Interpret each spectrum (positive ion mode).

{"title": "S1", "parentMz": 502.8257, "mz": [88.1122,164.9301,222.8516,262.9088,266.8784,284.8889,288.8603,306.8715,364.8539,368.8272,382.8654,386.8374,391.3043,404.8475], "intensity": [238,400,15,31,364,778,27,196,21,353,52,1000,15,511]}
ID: Reads as inorganic or metal-containing ion.

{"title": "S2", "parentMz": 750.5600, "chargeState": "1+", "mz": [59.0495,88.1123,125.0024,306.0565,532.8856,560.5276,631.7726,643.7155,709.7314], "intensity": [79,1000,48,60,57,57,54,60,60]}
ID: Low-mass fragments fit 88.1123 C5H14N+, 59.0495 C3H7O+. Ranked ion formulas (unconfirmed): C47H77NO4P+, score 0.11. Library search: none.

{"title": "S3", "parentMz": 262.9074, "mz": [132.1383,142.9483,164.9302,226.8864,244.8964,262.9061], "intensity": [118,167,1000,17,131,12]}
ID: Reads as inorganic or metal-containing ion.

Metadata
Species: Homo sapiens
Acquired on: Thermo Q Exactive Orbitrap
Extract: butanol-methanol (1:1)
Method: positive polarity, reversed-phase C18
Material: LNCaP AI cells
Strain: LNCaP AI
Sample: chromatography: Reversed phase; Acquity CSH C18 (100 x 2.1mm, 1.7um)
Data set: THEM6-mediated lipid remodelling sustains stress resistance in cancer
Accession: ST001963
